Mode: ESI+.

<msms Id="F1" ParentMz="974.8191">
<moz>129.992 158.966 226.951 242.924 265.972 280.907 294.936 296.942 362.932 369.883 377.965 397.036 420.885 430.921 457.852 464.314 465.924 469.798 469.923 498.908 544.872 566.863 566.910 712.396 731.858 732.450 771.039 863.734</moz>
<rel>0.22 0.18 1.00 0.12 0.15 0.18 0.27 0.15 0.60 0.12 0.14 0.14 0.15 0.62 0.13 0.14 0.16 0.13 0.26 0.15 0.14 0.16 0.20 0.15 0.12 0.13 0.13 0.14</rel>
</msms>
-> Ion formula probably C63H108NO6+. This scan alone may not settle the call. Some main peaks are unassigned, so the spectrum may be mixed. Elutes at 9.1 min.

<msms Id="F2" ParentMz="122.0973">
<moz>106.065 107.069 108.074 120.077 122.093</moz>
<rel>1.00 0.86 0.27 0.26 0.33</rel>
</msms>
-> The ion is C8H12N+. This scan alone may not settle the call. Some main peaks are unassigned, so the spectrum may be mixed. Elutes at 8.6 min.

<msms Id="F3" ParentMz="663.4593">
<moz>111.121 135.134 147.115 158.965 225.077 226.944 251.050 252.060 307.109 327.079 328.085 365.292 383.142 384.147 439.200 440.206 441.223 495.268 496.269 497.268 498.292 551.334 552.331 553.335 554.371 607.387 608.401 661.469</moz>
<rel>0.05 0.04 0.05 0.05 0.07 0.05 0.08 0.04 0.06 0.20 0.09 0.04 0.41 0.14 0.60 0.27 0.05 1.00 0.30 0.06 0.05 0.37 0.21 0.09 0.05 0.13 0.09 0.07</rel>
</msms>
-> Ion formula probably C42H64O4P+. This scan alone may not settle the call. Elutes at 8.6 min.
Annotated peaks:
307.109 C16H20O4P+
383.142 C22H24O4P+
439.200 C26H32O4P+
441.223 C26H34O4P+
495.268 C30H40O4P+
551.334 C34H48O4P+
607.387 C38H56O4P+ (C4H8 lost)

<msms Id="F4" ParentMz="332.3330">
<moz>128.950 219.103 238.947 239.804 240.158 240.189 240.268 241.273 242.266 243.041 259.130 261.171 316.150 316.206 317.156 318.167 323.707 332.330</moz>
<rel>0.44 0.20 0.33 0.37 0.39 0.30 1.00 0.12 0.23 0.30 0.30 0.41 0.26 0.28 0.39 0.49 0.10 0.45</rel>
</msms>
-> Ion formula probably C23H42N+. This scan alone may not settle the call. Some main peaks are unassigned, so the spectrum may be mixed. Elutes at 8.9 min.

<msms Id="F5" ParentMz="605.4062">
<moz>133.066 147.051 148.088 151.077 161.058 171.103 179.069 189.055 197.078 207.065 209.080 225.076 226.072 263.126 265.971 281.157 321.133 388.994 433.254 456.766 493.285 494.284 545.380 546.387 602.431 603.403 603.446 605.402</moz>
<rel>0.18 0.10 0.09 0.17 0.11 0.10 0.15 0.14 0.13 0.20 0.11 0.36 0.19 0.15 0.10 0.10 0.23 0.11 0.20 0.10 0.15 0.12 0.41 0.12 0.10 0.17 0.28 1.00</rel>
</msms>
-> Ion formula probably C33H58NaO8+. This scan alone may not settle the call. Elutes at 8.6 min.
Annotated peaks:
133.066 C9H9O+
151.077 C9H11O2+
171.103 C9H15O3+
179.069 C8H12NaO3+
189.055 C11H9O3+
197.078 C8H14NaO4+
433.254 C23H38NaO6+
545.380 C31H54NaO6+ (C2H4O2 lost)
605.402 precursor

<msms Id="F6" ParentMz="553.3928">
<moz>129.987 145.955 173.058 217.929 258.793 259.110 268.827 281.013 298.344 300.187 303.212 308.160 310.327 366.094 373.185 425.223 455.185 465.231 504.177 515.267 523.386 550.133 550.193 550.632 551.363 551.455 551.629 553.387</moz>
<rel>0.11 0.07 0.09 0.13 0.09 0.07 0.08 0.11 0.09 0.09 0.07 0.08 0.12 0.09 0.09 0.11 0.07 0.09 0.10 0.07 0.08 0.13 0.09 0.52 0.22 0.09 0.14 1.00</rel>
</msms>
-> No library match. No formula scored well. Precursor loses CH2O to 523.386. Elutes at 8.6 min.

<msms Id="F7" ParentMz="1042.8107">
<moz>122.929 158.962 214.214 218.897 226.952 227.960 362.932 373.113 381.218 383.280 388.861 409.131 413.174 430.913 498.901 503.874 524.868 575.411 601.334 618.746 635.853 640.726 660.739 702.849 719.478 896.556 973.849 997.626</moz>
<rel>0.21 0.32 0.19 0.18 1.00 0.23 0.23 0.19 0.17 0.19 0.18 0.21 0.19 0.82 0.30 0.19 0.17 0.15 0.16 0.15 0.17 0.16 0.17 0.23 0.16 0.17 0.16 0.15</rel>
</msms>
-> Ion formula probably C64H109NNaO8+. This ion alone may not settle the call. Some main peaks are unassigned, so the spectrum may be mixed. Elutes at 9.2 min.

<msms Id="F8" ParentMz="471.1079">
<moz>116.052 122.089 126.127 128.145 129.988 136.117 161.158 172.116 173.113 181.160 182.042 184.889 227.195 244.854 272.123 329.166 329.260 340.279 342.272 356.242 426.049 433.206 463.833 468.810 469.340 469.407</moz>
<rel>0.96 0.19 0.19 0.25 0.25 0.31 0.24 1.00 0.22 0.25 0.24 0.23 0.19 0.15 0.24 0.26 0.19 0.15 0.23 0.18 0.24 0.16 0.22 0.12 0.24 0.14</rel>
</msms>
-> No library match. No formula scored well. Precursor loses C2H7N to 426.049. Low-mass fragments fit 128.145 C8H18N+, 126.127 C8H16N+. Elutes at 8.9 min.

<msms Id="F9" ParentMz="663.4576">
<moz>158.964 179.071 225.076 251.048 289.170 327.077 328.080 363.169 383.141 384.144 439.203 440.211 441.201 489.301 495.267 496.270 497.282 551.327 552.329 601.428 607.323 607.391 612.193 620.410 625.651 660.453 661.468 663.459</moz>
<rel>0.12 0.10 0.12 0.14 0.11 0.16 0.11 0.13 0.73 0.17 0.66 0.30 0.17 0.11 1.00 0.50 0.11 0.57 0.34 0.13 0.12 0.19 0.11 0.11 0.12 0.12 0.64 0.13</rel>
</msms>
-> Ion formula probably C42H64O4P+. Elutes at 8.6 min.
Ranked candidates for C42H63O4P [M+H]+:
Tris(2,4-di-tert-butylphenyl)phosphate, CC(C)(C)c1ccc(OP(=O)(Oc2ccc(C(C)(C)C)cc2C(C)(C)C)Oc2ccc(C(C)(C)C)cc2C(C)(C)C)c(C(C)(C)C)c1, p=15%
not listed, p=85%
Annotated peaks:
327.077 C18H16O4P+
383.141 C22H24O4P+
439.203 C26H32O4P+
495.267 C30H40O4P+
497.282 C30H42O4P+
551.327 C34H48O4P+
607.391 C38H56O4P+ (C4H8 lost)
663.459 precursor

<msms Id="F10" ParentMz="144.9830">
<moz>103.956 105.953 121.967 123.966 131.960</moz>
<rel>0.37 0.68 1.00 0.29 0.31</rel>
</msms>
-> Likely inorganic or metal-containing ion. Elutes at 8.8 min.

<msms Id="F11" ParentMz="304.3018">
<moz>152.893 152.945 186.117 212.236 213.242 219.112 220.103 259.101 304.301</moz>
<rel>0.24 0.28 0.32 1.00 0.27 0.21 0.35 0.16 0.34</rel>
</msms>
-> Ion formula probably C21H38N+. This scan alone may not settle the call. Some main peaks are unassigned, so the spectrum may be mixed. Elutes at 8.8 min.

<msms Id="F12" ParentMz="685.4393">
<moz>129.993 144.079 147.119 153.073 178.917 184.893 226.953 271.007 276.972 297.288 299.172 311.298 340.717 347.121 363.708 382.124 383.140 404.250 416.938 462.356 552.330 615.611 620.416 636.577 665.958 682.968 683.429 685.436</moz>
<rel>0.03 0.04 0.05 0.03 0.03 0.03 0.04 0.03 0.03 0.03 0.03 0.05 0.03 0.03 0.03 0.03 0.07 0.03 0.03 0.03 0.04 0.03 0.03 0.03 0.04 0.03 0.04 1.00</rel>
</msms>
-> Ion formula probably C42H63NaO4P+. This ion alone may not settle the call. Elutes at 8.9 min.

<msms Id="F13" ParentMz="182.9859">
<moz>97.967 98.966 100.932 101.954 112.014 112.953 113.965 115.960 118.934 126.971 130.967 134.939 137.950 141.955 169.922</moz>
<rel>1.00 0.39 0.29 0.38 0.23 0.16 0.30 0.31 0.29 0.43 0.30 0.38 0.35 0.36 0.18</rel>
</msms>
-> Likely inorganic or metal-containing ion. This scan alone may not settle the call. Elutes at 9.6 min.

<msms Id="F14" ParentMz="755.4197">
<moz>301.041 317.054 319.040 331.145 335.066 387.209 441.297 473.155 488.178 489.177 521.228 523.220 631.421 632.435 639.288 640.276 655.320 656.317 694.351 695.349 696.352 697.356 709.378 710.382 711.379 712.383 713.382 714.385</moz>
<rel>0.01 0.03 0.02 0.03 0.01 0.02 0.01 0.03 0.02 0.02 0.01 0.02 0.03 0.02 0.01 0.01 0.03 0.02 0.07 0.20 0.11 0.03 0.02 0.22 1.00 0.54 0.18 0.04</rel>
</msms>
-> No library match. No formula scored well. Precursor loses C3H6 to 713.382, C3H9N to 696.352. Elutes at 9.0 min.

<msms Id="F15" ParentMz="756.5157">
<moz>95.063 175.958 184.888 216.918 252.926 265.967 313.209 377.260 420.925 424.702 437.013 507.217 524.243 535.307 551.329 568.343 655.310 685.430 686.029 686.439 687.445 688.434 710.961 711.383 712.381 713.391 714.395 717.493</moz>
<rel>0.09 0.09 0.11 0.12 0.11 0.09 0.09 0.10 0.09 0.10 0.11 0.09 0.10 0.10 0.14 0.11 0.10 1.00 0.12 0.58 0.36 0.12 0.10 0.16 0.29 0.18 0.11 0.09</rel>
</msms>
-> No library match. Tentative formulas, best first: C41H75NO9P+ (44% of fragment height); C48H70NO6+ (44% of fragment height). Elutes at 8.6 min.

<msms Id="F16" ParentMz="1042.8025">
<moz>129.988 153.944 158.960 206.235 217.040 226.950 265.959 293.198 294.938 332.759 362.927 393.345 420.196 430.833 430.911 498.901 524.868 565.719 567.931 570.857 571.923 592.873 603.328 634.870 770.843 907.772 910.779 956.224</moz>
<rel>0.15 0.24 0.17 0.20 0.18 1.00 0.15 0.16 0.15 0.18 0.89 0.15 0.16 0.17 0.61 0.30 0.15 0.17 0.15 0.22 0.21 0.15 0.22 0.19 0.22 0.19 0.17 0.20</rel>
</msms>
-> Ion formula probably C64H109NNaO8+. This ion alone may not settle the call. Some main peaks are unassigned, so the spectrum may be mixed. Elutes at 9.1 min.

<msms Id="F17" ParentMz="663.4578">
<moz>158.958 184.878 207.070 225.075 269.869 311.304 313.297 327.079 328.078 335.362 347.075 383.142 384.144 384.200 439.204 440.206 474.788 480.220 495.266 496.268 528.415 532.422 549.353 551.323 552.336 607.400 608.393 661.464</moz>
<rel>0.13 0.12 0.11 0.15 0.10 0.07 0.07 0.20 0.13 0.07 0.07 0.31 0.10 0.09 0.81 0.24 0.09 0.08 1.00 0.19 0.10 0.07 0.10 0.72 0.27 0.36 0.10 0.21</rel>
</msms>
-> Likely formula C42H63O4P ([M+H]+, ion C42H64O4P+). Likely class: Organic phosphoric acids and derivatives. Elutes at 8.6 min.
Ranked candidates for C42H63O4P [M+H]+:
Tris(2,4-di-tert-butylphenyl)phosphate, CC(C)(C)c1ccc(OP(=O)(Oc2ccc(C(C)(C)C)cc2C(C)(C)C)Oc2ccc(C(C)(C)C)cc2C(C)(C)C)c(C(C)(C)C)c1, p=22%
not listed, p=78%
Annotated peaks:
383.142 C22H24O4P+
439.204 C26H32O4P+
495.266 C30H40O4P+
549.353 C35H50O3P+

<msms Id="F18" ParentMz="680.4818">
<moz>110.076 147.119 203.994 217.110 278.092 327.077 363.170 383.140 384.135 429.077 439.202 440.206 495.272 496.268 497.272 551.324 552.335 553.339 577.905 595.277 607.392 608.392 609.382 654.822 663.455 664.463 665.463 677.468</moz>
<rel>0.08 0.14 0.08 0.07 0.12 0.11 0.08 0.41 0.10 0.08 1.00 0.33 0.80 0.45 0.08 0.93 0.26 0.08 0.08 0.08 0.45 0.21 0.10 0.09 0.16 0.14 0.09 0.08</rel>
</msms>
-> Ion formula probably C42H67NO4P+. Likely class: Organic phosphoric acids and derivatives. Elutes at 8.6 min.
Annotated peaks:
147.119 C11H15+
278.092 C14H17NO3P+
327.077 C18H16O4P+
363.170 C20H28O4P+
383.140 C22H24O4P+
384.135 C21H23NO4P+
439.202 C26H32O4P+
495.272 C30H40O4P+
496.268 C29H39NO4P+
551.324 C34H48O4P+
607.392 C38H56O4P+ (C4H11N lost)
608.392 C37H55NO4P+ (C5H12 lost)
663.455 C42H64O4P+ (NH3 lost)

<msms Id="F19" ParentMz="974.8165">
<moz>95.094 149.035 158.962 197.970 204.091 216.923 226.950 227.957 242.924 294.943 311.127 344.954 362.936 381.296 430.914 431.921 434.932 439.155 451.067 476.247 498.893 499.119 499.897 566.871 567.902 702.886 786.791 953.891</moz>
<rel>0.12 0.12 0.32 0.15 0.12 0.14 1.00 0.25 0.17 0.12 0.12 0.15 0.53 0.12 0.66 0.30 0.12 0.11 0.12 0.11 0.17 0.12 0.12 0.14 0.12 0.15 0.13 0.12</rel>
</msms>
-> Ion formula probably C63H108NO6+. Some main peaks are unassigned, so the spectrum may be mixed. Elutes at 9.1 min.

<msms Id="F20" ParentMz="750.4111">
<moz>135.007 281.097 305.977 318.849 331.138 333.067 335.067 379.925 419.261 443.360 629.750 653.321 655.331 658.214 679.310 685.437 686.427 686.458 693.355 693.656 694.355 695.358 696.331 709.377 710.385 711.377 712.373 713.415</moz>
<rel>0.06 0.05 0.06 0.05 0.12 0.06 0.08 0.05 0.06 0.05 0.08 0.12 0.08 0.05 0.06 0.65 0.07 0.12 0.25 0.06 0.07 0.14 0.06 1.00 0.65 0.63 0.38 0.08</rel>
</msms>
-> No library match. Tentative formulas, best first: C50H56NO5+ (87% of fragment height). Elutes at 8.6 min.

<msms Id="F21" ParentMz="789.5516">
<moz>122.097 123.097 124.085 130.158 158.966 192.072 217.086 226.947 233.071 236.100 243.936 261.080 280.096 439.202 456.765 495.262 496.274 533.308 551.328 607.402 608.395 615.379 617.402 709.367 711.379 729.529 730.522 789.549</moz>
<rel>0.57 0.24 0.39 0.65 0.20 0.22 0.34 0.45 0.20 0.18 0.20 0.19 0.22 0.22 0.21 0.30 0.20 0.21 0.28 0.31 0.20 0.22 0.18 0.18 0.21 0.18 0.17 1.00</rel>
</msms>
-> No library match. No formula scored well. Precursor loses C2H4O2 to 729.529. Low-mass fragments fit 130.158 C8H20N+. Elutes at 8.8 min.

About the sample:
Mass spectrometer: maXis
Run type: standard
Method: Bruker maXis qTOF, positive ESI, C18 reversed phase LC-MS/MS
Material: natural product library compound MLS000737867
Study: NIH Natural Products Library
Accession: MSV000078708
